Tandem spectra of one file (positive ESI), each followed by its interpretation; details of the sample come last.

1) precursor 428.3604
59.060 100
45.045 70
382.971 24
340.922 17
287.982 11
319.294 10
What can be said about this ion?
Candidate ion formulas, none certain: C22H46N5O3+ (score 0.14, explains 64%). Low-mass fragments fit 59.060 C2H7N2+. Retention time: 3444 s.

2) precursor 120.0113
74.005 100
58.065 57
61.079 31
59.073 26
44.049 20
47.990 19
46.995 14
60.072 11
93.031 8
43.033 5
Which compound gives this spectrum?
Likely formula C3H5NO2S ([M+H]+, ion C3H6NO2S+). (p = 0.81). Retention time: 3490 s.
Peak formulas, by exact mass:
  74.005 C2H4NS+ loss of CH2O2
  46.995 CH3S+ loss of C2H3NO2
  44.049 C2H6N+ loss of CO2S

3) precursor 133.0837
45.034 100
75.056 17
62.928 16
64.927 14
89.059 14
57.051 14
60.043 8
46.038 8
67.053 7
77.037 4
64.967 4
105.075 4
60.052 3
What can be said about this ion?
Low-mass fragments fit 89.059 C4H9O2+, 75.056 C2H7N2O+, 60.043 C2H6NO+. Retention time: 3516 s.

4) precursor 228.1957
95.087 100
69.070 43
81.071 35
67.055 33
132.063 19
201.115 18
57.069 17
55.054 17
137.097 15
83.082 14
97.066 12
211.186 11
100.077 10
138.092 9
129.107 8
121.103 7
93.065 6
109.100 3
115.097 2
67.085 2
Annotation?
Tentative composition C13H26NO2+. This spectrum alone may not be enough to confirm it. Retention time: 3619 s.

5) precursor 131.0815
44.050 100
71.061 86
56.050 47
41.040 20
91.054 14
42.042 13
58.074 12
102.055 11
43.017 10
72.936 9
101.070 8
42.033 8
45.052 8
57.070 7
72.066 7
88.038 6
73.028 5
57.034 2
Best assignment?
Likely formula C5H10N2O2 ([M+H]+, ion C5H11N2O2+). Class: Carboxylic acids and derivatives. (p = 0.90). Retention time: 3718 s.
Peak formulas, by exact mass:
  102.055 C4H8NO2+ loss of CH3N
  101.070 C4H9N2O+ loss of CH2O
  88.038 C3H6NO2+ loss of C2H5N
  73.028 C3H5O2+ loss of C2H6N2
  71.061 C3H7N2+ loss of C2H4O2
  57.070 C4H9+ loss of CH2N2O2
  56.050 C3H6N+ loss of C2H5NO2
  44.050 C2H6N+ loss of C3H5NO2
  43.017 C2H3O+ loss of C3H8N2O
  42.033 C2H4N+ loss of C3H7NO2
Structure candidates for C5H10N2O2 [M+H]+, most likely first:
  2-imidazolidin-1-ylacetic acid, O=C(O)CN1CCNC1, p=0.25
  other, p=0.75

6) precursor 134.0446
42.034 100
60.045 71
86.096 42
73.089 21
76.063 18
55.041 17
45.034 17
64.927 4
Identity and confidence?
Likely Iminodiacetic acid, O=C(O)CNCC(=O)O (C4H7NO4, [M+H]+). Class: Carboxylic acids and derivatives. (p = 0.71). Retention time: 3791 s.
Peak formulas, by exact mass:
  60.045 C2H6NO+ loss of C2H2O3
  45.034 C2H5O+ loss of C2H3NO3
  42.034 C2H4N+ loss of C2H4O4
Structure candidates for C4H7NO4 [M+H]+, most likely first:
  Iminodiacetic acid, O=C(O)CNCC(=O)O, p=0.71
  other, p=0.29

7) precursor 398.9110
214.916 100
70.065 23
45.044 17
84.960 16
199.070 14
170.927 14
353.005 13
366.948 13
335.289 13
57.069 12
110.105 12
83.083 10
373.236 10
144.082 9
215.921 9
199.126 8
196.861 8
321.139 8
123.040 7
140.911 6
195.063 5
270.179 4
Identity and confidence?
Low-mass fragments fit 70.065 C4H8N+, 57.069 C4H9+. Retention time: 3824 s.

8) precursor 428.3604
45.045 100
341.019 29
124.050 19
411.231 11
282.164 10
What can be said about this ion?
Candidate ion formulas, none certain: C22H46N5O3+ (score 0.10, explains 55%). Low-mass fragments fit 124.050 C5H6N3O+. Retention time: 4761 s.

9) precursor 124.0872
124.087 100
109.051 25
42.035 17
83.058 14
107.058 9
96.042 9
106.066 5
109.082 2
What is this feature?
Tentative composition C6H10N3+. Retention time: 5739 s.

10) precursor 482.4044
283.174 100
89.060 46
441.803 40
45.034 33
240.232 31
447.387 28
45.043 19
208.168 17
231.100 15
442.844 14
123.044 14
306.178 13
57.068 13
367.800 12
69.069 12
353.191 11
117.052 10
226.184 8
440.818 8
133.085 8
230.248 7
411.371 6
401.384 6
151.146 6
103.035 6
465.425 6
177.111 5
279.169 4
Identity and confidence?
Tentative composition C25H56NO7+. This spectrum alone may not be enough to confirm it. (p = 0.78). Retention time: 6121 s.
Peak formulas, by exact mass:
  283.174 C12H27O7+
  240.232 C15H30NO+
  230.248 C14H32NO+
  208.168 C13H22NO+
  123.044 C7H7O2+
  69.069 C5H9+
  45.034 C2H5O+

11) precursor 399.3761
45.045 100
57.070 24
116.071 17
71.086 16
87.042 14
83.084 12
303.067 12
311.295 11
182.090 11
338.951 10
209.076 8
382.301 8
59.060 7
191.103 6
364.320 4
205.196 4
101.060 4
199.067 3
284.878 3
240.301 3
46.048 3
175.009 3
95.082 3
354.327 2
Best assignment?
Candidate ion formulas, none certain: C27H47N2+ (score 0.14, explains 36%). Low-mass fragments fit 116.071 C5H10NO2+, 71.086 C5H11+, 59.060 C2H7N2+, 57.070 C4H9+. Retention time: 6122 s.

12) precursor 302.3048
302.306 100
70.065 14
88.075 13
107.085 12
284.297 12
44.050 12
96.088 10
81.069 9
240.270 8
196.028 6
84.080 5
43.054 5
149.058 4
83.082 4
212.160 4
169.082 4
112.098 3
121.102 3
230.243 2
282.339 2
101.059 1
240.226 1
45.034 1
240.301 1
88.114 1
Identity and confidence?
Likely formula C18H39NO2 ([M+H]+, ion C18H40NO2+). (p = 0.81). Retention time: 6123 s.
Peak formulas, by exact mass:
  302.306 precursor
  240.270 C16H34N+ loss of C2H6O2
  121.102 C9H13+
  107.085 C8H11+
  101.059 C5H9O2+
  88.075 C4H10NO+
  84.080 C5H10N+
  81.069 C6H9+
  70.065 C4H8N+
  45.034 C2H5O+
  44.050 C2H6N+
  43.054 C3H7+

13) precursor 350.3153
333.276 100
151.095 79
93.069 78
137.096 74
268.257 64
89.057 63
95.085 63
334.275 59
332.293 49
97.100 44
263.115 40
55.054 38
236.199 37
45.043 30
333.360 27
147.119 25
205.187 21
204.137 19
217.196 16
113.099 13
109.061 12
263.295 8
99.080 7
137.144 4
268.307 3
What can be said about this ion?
Low-mass fragments fit 137.096 C9H13O+, 95.085 C7H11+, 55.054 C4H7+. Retention time: 6125 s.

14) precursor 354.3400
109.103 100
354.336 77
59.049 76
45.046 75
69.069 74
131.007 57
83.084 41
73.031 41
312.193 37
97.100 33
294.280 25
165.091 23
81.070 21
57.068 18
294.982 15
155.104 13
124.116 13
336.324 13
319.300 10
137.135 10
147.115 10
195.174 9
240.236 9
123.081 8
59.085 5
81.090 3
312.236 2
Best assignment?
Low-mass fragments fit 81.070 C6H9+, 69.069 C5H9+, 59.049 C3H7O+. Retention time: 6174 s.

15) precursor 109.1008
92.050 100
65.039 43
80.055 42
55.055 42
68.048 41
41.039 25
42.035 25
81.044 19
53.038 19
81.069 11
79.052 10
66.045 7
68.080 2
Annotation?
Tentative composition C8H13+. May be an in-source fragment. Some main peaks are unassigned, so the spectrum may be mixed. Retention time: 6185 s.

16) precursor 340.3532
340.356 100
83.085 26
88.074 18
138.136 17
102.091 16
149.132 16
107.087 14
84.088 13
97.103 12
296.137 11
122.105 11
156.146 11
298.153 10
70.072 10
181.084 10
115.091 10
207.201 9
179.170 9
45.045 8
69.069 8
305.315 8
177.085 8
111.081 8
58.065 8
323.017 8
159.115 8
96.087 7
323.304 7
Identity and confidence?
Neutral losses: H2O + NH3 to 305.315. Low-mass fragments fit 111.081 C7H11O+, 83.085 C6H11+, 69.069 C5H9+, 58.065 C3H8N+. Retention time: 6235 s.

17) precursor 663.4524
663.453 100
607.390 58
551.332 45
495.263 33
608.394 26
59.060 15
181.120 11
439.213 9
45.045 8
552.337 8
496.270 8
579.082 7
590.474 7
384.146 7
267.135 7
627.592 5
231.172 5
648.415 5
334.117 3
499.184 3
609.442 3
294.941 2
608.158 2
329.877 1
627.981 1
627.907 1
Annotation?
Tentative composition C42H64O4P+. A better scan would help confirm this. Retention time: 6276 s.

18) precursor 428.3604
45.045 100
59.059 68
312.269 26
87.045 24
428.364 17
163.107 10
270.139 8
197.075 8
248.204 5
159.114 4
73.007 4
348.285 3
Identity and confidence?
Low-mass fragments fit 163.107 C6H15N2O3+, 87.045 C4H7O2+, 59.059 C2H7N2+. Retention time: 6294 s.

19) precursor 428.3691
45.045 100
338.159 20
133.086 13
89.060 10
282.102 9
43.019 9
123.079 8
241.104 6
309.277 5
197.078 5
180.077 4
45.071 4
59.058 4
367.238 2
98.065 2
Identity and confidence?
Low-mass fragments fit 89.060 C4H9O2+, 43.019 C2H3O+. Retention time: 6335 s.

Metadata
Organism or sample type: Homo sapiens
MS platform: 6545 Q-TOF LC/MS
Dose: 10 uL injection
Project: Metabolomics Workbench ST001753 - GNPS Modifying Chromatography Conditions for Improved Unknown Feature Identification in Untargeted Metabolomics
